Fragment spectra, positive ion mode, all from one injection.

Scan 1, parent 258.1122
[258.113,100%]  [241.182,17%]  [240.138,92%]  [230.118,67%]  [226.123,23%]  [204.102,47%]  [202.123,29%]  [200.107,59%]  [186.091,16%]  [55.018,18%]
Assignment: Likely formula C15H15NO3 ([M+H]+, ion C15H16NO3+). This scan alone may not settle the call. Estimated probability 0.72. Retention time: 165 s.
Annotated peaks: 258.113 C15H16NO3+ (precursor) | 230.118 C14H16NO2+ | 204.102 C12H14NO2+ | 202.123 C13H16NO+ | 200.107 C13H14NO+ | 186.091 C12H12NO+ | 55.018 C3H3O+

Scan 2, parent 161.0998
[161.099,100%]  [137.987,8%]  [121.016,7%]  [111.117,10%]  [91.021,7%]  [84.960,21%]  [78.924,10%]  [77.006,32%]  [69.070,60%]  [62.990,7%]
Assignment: Likely formula C8H16OS ([M+H]+, ion C8H17OS+). Estimated probability 0.78. Retention time: 162 s.
Ranked candidates for C8H16OS [M+H]+: 1-sulfinyloctane, CCCCCCCC=S=O: 0.42 | something else: 0.58
Annotated peaks: 161.099 C8H17OS+ (precursor) | 111.117 C8H15+ | 91.021 C3H7OS+ | 77.006 C2H5OS+ | 69.070 C5H9+ | 62.990 CH3OS+

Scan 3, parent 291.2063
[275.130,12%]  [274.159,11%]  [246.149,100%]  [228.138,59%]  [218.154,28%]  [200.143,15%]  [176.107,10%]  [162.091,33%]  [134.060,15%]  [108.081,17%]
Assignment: Best ion formula, uncertain: C17H27N2O2+. Estimated probability 0.52. Retention time: 166 s.
Annotated peaks: 246.149 C15H20NO2+ | 228.138 C15H18NO+ | 218.154 C14H20NO+ | 200.143 C14H18N+ | 176.107 C11H14NO+ | 162.091 C10H12NO+ | 134.060 C8H8NO+ | 108.081 C7H10N+

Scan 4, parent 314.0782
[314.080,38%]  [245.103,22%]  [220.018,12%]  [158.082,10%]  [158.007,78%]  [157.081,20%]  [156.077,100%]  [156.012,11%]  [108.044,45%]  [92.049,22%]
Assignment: Fragments with one fitting formula: 158.082 C7H12NO3+, 156.077 C6H10N3O2+, 108.044 C6H6NO+, 92.049 C6H6N+. Retention time: 159 s.

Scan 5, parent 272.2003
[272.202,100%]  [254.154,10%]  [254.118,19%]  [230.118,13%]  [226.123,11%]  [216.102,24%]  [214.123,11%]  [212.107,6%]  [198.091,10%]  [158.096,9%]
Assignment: Best ion formula, uncertain: C18H26NO+. This scan alone may not settle the call. Retention time: 162 s.

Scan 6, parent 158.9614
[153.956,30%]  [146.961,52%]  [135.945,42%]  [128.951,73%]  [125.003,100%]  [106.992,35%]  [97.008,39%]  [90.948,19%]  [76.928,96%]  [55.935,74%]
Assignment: Reads as inorganic or metal-containing ion. Estimated probability 0.80. Retention time: 163 s.

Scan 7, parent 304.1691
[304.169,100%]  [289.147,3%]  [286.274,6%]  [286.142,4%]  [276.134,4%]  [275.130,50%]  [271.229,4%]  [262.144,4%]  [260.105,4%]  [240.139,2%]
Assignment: Best ion formula, uncertain: C21H22NO+. This scan alone may not settle the call. Estimated probability 0.78. Retention time: 169 s.
Annotated peaks: 304.169 C21H22NO+ (precursor) | 275.130 C19H17NO+• | 240.139 C16H18NO+

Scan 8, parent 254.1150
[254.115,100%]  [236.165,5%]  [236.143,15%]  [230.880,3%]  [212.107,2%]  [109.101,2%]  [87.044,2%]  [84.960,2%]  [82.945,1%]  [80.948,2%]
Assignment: Best ion formula, uncertain: C11H21KNO3+. This ion alone may not settle the call. Retention time: 159 s.

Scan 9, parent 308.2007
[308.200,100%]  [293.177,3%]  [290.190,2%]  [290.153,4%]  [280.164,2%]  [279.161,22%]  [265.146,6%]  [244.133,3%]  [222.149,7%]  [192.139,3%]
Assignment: Best ion formula, uncertain: C21H26NO+. Estimated probability 0.90. Retention time: 167 s.
Annotated peaks: 308.200 C21H26NO+ (precursor) | 293.177 C20H23NO+• | 290.190 C21H24N+ | 279.161 C19H21NO+• | 265.146 C18H19NO+• | 192.139 C12H18NO+

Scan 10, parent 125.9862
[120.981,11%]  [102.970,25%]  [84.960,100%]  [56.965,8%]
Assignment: Reads as calcium adduct ion (CaC3H4NO2+). Estimated probability 0.65. Retention time: 163 s.

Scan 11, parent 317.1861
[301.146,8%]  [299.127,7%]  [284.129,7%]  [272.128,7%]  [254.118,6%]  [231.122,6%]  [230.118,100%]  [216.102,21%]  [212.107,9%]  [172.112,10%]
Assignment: Likely formula C18H24N2O3 ([M+H]+, ion C18H25N2O3+). Estimated probability 0.89. Retention time: 167 s.
Annotated peaks: 272.128 C16H18NO3+ | 254.118 C16H16NO2+ | 230.118 C14H16NO2+ | 216.102 C13H14NO2+ | 212.107 C14H14NO+ | 172.112 C12H14N+

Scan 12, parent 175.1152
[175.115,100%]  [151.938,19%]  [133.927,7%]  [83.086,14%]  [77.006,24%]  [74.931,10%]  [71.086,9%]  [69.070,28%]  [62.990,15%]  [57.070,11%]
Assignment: Best ion formula, uncertain: C9H19OS+. Estimated probability 0.55. Retention time: 163 s.
Ranked candidates for C9H18OS [M+H]+: CCCCCCCCC=S=O (in silico): 0.13 | something else: 0.87
Annotated peaks: 175.115 C9H19OS+ (precursor) | 83.086 C6H11+ | 77.006 C2H5OS+ | 71.086 C5H11+ | 69.070 C5H9+ | 62.990 CH3OS+ | 57.070 C4H9+

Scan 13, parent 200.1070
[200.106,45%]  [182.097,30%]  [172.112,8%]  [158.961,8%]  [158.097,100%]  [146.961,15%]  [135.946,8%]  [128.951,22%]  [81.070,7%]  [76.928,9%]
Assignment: Likely formula C13H13NO ([M+H]+, ion C13H14NO+). Estimated probability 0.77. Retention time: 160 s.
Annotated peaks: 200.106 C13H14NO+ (precursor) | 182.097 C13H12N+ | 172.112 C12H14N+ | 158.097 C11H12N+ | 81.070 C6H9+

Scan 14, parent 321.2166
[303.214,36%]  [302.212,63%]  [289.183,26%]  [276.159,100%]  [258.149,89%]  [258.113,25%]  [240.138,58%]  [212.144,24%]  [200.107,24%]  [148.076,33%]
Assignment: Best ion formula, uncertain: C18H29N2O3+. This scan alone may not settle the call. Estimated probability 0.73. Retention time: 162 s.
Annotated peaks: 276.159 C16H22NO3+ | 258.149 C16H20NO2+ | 240.138 C16H18NO+ | 212.144 C15H18N+ | 148.076 C9H10NO+

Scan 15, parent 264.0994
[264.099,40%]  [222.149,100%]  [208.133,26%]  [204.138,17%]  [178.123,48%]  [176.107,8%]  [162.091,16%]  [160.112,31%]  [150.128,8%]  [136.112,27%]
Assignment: Fragments with one fitting formula: 160.112 C11H14N+, 150.128 C10H16N+, 136.112 C9H14N+. Retention time: 162 s.

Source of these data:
Source given for the study: environmental samples
Acquired on: Q Exactive
Preparation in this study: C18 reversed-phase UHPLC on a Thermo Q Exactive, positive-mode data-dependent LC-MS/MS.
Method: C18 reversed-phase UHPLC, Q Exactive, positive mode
Project: EMP 500 Metabolomics
